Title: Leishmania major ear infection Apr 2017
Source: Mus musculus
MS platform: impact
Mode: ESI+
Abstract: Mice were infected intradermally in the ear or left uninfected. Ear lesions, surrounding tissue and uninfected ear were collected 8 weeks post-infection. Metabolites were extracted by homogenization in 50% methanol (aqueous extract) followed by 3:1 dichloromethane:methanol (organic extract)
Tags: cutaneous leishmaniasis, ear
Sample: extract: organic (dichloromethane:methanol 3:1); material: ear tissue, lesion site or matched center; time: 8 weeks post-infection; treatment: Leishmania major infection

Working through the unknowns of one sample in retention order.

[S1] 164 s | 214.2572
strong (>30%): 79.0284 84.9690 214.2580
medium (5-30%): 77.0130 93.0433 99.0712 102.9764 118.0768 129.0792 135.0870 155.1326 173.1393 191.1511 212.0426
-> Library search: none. No formula scored well.

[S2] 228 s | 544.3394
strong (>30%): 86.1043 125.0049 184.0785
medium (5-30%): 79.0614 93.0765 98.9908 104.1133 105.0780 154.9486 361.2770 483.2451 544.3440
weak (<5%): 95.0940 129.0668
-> Composition C28H51NO7P+; not identified further. Some main peaks are unassigned, so the spectrum may be mixed.

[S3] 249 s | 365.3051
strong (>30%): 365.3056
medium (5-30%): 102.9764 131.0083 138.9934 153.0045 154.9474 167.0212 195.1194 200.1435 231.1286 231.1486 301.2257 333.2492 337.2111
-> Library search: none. No formula scored well.

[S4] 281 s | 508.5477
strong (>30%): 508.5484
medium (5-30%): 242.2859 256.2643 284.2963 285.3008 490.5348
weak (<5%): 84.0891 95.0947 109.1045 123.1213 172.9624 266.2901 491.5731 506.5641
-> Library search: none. Candidate ion formulas, none certain: C34H70NO+ (29% of fragment height).

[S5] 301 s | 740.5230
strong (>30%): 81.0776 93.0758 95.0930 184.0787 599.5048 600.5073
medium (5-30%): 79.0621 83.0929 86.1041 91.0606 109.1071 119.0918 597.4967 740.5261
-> Tentative composition C41H75NO8P+. This scan alone may not settle the call.

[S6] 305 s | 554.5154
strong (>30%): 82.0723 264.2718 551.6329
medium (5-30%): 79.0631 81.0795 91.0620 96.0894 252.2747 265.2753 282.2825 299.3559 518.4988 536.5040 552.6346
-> Ion C34H68NO4+, likely [M+H]+ of C34H67NO4; structure open.

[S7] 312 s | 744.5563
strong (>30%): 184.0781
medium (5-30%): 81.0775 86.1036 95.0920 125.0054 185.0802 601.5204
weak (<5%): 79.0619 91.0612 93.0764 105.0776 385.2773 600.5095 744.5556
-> Ion C41H79NO8P+, likely [M+H]+ of C41H78NO8P; structure open. Likely class: Glycerophospholipids.
Annotated peaks: 184.0781 C12H10NO+; 385.2773 C25H37O3+; 601.5204 C39H69O4+ (loss of C2H10NO4P); 744.5556 precursor

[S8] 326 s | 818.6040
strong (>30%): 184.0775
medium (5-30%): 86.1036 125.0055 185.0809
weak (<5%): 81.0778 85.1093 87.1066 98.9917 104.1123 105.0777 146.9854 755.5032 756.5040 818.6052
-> A weak lead: PC O-40:7, C48H84NO7P, [M+H]+. This scan alone may not settle the call.
Annotated peaks: 184.0775 C12H10NO+; 818.6052 precursor
